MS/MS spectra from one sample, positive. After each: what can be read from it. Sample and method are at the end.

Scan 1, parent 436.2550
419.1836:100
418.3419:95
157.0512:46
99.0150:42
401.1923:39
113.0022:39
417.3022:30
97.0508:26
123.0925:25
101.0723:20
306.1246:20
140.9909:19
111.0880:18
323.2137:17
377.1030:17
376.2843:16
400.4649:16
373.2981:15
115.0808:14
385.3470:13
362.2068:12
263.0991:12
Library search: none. No formula scored well. Fragments with one fitting formula: 157.0512 C8H5N4+, 97.0508 C3H5N4+. Retention 1.6 min.

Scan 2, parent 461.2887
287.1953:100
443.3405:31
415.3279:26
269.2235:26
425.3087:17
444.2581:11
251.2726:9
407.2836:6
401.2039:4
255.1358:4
Composition C27H41O6+; not identified further. A better scan would help confirm this. Some main peaks are unassigned, so the spectrum may be mixed. Retention 2.9 min.

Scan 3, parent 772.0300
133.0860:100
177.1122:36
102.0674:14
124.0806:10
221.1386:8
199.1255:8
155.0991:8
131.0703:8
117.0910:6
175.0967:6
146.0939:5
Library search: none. No formula scored well. Fragments with one fitting formula: 133.0860 C6H13O3+, 131.0703 C6H11O3+, 117.0910 C6H13O2+. Retention 5.8 min.

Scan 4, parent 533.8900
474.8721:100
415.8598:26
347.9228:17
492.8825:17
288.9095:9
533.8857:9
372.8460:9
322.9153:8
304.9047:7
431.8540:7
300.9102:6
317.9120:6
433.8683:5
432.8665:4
Likely inorganic or metal-containing ion. Estimated probability 0.80. Retention 10.3 min.

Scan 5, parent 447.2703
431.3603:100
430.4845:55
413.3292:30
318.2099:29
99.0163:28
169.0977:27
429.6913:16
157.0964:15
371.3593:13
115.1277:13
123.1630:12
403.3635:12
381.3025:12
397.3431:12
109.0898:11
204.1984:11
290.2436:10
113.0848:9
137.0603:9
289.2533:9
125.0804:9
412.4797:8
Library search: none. No formula scored well. Fragments with one fitting formula: 169.0977 C8H13N2O2+, 137.0603 C8H9O2+. Retention 11.4 min.

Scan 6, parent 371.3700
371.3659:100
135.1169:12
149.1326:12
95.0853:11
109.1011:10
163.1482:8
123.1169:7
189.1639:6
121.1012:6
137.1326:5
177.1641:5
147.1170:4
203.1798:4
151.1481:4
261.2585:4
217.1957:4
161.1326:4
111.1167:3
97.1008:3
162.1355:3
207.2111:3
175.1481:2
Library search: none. Candidate ion formulas, none certain: C24H51S+ 0.21. Fragments with one fitting formula: 163.1482 C12H19+, 161.1326 C12H17+, 151.1481 C11H19+, 149.1326 C11H17+, 147.1170 C11H15+, 137.1326 C10H17+, 135.1169 C10H15+, 123.1169 C9H15+, 121.1012 C9H13+, 111.1167 C8H15+, 109.1011 C8H13+, 97.1008 C7H13+, 95.0853 C7H11+. Retention 29.0 min.

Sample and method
Sample origin: Homo sapiens
MS platform: LTQ Velos ETD
Sample: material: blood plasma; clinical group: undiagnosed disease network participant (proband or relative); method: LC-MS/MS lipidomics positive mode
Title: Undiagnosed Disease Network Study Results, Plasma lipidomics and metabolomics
